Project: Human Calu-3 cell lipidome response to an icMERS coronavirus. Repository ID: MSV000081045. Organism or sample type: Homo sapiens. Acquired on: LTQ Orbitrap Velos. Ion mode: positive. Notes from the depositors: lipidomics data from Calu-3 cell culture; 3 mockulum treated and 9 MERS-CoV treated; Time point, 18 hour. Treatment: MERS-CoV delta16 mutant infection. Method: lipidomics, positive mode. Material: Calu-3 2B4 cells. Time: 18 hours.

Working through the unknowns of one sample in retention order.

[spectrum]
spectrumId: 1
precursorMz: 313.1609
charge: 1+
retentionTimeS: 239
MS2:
123.041;7.3 = C5H8NaO2+
133.086;3.3 = C6H13O3+
137.057;2.0
138.065;6.2
140.143;2.7
175.096;1.9
181.083;61.1 = C8H14NaO3+
183.063;23.6 = C7H12NaO4+
195.099;9.7 = C9H16NaO3+
255.120;8.6 = C11H20NaO5+ (C3H6O lost)
313.162;100.0 = precursor
ID: Likely formula C14H26O6 ([M+Na]+, ion C14H26NaO6+). Estimated probability 0.87.

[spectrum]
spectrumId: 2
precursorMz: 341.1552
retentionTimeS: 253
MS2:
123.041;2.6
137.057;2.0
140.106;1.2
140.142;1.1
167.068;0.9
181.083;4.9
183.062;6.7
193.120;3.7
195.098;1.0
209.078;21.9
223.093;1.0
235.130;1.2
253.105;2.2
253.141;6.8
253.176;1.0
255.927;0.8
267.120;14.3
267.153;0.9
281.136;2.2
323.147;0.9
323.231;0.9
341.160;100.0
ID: Ranked ion formulas (unconfirmed): C15H26NaO7+ (score 0.43, explains 88%).

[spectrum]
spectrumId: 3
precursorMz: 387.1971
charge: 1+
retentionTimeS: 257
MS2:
123.041;8.8 = C5H8NaO2+
137.057;6.9 = C6H10NaO2+
138.065;3.3
139.073;4.1 = C6H12NaO2+
152.080;1.5
181.083;23.1 = C8H14NaO3+
183.063;26.2 = C7H12NaO4+
195.099;34.8 = C9H16NaO3+
197.078;3.5 = C8H14NaO4+
197.115;6.5 = C9H18NaO3+
237.146;1.6 = C12H22NaO3+
239.125;4.4 = C11H20NaO4+
253.141;7.0 = C12H22NaO4+
255.120;30.1 = C11H20NaO5+
255.156;13.1 = C12H24NaO4+
269.172;2.0 = C13H26NaO4+
295.151;1.5 = C14H24NaO5+ (C3H8O3 lost)
297.131;1.6 = C13H22NaO6+ (C4H10O2 lost)
313.162;31.7 = C14H26NaO6+ (C3H6O2 lost)
313.194;7.6
327.214;8.0
387.200;100.0 = precursor
ID: Likely formula C17H32O8 ([M+Na]+, ion C17H32NaO8+). Estimated probability 0.86.

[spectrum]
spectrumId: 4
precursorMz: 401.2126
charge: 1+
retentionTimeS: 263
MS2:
123.042;33.9 = C5H8NaO2+
137.057;17.7 = C6H10NaO2+
138.065;3.4
139.073;8.6 = C6H12NaO2+
181.083;100.0 = C8H14NaO3+
183.063;24.2 = C7H12NaO4+
195.099;72.1 = C9H16NaO3+
197.079;7.3 = C8H14NaO4+
197.114;9.6 = C9H18NaO3+
211.094;10.3 = C9H16NaO4+
237.111;4.0
237.145;4.2 = C12H22NaO3+
239.125;48.5 = C11H20NaO4+
253.141;24.4 = C12H22NaO4+
255.120;16.2 = C11H20NaO5+
255.156;20.1 = C12H24NaO4+
269.136;30.2 = C12H22NaO5+
295.151;4.9 = C14H24NaO5+
313.162;63.2 = C14H26NaO6+ (C4H8O2 lost)
313.197;30.4 = C15H30NaO5+ (C3H4O3 lost)
327.178;25.4 = C15H28NaO6+ (C3H6O2 lost)
341.195;4.9 = C18H29O6+ (H5NaO2 lost)
ID: Tentative composition C18H34NaO8+. Estimated probability 0.66.

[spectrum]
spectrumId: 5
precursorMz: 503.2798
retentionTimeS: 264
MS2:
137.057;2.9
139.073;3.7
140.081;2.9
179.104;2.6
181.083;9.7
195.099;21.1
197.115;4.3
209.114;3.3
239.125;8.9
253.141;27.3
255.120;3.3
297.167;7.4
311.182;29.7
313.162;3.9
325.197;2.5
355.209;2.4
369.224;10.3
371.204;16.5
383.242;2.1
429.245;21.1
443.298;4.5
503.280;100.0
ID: No confident match or formula.

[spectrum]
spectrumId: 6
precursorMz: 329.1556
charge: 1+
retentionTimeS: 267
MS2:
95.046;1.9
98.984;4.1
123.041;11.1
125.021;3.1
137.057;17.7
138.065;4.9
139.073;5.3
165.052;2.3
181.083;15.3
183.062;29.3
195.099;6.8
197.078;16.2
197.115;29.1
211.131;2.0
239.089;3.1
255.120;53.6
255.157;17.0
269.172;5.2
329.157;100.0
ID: Precursor loses C2H2O3 to 255.157, C5H8O4 to 197.115. Ranked ion formulas (unconfirmed): C14H26NaO7+ (score 0.15, explains 100%).

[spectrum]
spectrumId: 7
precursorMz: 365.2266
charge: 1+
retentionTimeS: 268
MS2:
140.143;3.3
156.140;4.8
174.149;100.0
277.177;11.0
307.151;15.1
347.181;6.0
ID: By mass alone: 174.149 C9H20NO2+. Ranked ion formulas (unconfirmed): C16H33N2O7+ (score 0.27, explains 52%).

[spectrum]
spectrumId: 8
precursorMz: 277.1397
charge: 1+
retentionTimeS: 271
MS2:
95.085;2.5 = C7H11+
109.101;2.6 = C8H13+
119.086;1.8 = C9H11+
121.101;3.6 = C9H13+
123.080;4.1 = C8H11O+
133.101;1.7 = C10H13+
135.116;3.2 = C10H15+
147.117;1.7 = C11H15+
149.059;1.4 = C9H9O2+
149.095;1.5 = C10H13O+
149.132;2.8 = C11H17+
177.128;2.0 = C12H17O+
179.108;1.4
189.126;1.7 = C13H17O+ (CH5NaO3 lost)
202.122;1.5
217.121;3.2 = C14H17O2+ (H5NaO2 lost)
219.137;3.5 = C14H19O2+ (H3NaO2 lost)
259.168;2.4
259.205;2.7
260.164;2.6
260.210;1.4
277.141;100.0 = precursor
ID: Tentative composition C14H22NaO4+. This scan alone may not settle the call. Estimated probability 0.72.

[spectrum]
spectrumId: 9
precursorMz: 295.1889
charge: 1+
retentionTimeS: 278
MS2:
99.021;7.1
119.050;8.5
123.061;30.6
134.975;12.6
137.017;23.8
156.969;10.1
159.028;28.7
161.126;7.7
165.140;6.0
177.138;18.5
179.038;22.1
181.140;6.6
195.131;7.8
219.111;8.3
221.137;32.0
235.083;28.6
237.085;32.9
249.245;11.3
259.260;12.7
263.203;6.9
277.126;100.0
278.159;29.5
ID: Tentative composition C17H27O4+. This scan alone may not settle the call. Much of the strong signal is not assigned to this ion.

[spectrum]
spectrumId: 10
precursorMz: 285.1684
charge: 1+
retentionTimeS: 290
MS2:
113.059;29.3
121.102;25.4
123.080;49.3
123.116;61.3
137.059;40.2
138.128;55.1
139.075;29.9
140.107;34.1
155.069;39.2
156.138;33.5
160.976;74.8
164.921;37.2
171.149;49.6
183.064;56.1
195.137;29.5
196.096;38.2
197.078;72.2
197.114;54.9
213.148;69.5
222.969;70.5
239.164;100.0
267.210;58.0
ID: The ion is C15H25O5+. This scan alone may not settle the call.

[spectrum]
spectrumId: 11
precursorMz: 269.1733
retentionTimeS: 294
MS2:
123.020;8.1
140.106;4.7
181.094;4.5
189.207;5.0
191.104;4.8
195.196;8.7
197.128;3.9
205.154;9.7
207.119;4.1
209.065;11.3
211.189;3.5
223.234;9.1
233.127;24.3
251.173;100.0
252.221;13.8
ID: The ion is C15H25O4+. This scan alone may not settle the call. Much of the strong signal is not assigned to this ion.

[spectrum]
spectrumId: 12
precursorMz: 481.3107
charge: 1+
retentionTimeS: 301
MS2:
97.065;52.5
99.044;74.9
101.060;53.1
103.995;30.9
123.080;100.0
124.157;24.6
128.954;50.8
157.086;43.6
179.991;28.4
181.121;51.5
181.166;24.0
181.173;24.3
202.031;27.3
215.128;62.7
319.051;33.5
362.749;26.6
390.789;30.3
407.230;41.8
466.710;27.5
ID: By mass alone: 157.086 C8H13O3+, 101.060 C5H9O2+, 97.065 C6H9O+.

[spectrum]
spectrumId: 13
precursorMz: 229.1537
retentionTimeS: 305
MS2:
96.080;19.5 = C6H10N+
114.091;7.1 = C6H12NO+
116.071;6.2 = C5H10NO2+
123.116;4.7 = C9H15+
127.039;21.9 = C6H7O3+
139.076;3.5
139.112;3.4
151.123;3.4
154.123;6.1 = C9H16NO+ (C2H5NO2 lost)
155.070;100.0 = C8H11O3+ (C3H10N2 lost)
156.102;3.8
169.134;42.6 = C9H17N2O+ (C2H4O2 lost)
176.151;3.9
187.112;6.6
193.122;8.6
201.090;4.5
201.127;10.8
212.174;3.7
229.155;94.5 = precursor
ID: The ion is C11H21N2O3+. This scan alone may not settle the call. Estimated probability 0.91.

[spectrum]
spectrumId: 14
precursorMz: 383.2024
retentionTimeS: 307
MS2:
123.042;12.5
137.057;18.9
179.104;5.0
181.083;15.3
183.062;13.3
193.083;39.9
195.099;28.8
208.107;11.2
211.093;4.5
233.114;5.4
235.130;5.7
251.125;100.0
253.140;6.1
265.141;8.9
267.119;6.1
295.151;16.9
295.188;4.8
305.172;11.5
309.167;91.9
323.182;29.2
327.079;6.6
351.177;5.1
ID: Precursor loses C2H4O2 to 323.182. Ranked ion formulas (unconfirmed): C18H32NaO7+ (score 0.32, explains 97%).

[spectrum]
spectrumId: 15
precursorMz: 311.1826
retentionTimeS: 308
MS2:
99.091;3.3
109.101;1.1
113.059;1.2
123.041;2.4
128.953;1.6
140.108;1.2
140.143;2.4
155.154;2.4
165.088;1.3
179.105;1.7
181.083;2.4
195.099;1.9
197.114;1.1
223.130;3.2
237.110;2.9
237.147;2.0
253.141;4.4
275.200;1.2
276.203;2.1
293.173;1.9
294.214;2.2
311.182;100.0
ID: Precursor loses H2O to 293.173. By mass alone: 155.154 C9H19N2+, 140.143 C9H18N+, 113.059 C6H9O2+, 109.101 C8H13+, 99.091 C5H11N2+.

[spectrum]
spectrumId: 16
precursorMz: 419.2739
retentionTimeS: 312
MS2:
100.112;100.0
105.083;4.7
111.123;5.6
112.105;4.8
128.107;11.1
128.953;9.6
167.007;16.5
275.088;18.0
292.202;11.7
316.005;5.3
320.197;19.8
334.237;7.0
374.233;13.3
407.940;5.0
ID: By mass alone: 128.107 C7H14NO+, 100.112 C6H14N+.

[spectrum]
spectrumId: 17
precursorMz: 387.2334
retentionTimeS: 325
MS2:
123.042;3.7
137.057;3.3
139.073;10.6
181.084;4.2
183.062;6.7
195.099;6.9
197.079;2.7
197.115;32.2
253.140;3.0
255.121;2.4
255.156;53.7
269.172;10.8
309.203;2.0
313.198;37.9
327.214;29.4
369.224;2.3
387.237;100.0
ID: Precursor loses C2H4O2 to 327.214. Ranked ion formulas (unconfirmed): C18H36NaO7+ (score 0.22, explains 91%).

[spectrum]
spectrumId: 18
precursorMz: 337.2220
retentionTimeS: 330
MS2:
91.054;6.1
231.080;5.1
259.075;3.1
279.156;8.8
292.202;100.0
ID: Precursor loses CH3NO to 292.202. By mass alone: 91.054 C7H7+. Ranked ion formulas (unconfirmed): C17H29N4O3+ (score 0.40, explains 65%).

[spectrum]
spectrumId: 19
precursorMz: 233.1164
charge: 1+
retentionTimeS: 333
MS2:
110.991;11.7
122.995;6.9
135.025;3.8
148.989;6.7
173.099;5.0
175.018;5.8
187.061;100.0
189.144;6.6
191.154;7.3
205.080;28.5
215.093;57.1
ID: The ion is C14H17O3+. This scan alone may not settle the call. Much of the strong signal is not assigned to this ion.

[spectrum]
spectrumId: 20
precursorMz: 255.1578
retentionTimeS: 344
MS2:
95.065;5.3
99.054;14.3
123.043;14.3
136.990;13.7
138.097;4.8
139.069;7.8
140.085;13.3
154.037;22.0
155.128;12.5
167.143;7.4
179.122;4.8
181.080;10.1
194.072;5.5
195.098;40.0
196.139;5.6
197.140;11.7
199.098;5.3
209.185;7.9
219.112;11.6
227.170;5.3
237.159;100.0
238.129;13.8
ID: Tentative composition C14H23O4+. This scan alone may not settle the call. Much of the strong signal is not assigned to this ion.

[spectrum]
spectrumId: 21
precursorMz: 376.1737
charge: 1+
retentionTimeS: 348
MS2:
123.117;3.9
191.105;4.5
263.047;28.4
264.050;31.5 = C12H10NO6+
275.174;6.6
292.174;9.8
319.109;40.3
320.112;100.0 = C16H18NO6+ (C4H8 lost)
320.221;20.7
358.211;5.6
359.233;11.3
ID: Tentative composition C20H26NO6+. This scan alone may not settle the call. Estimated probability 0.69.

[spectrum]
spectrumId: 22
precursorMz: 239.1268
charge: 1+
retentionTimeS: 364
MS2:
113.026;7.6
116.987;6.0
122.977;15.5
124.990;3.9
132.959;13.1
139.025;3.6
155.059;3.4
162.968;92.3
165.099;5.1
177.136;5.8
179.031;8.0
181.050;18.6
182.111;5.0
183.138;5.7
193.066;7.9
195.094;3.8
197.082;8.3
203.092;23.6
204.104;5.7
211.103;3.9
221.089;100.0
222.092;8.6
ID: The ion is C13H19O4+. This scan alone may not settle the call. Much of the strong signal is not assigned to this ion.
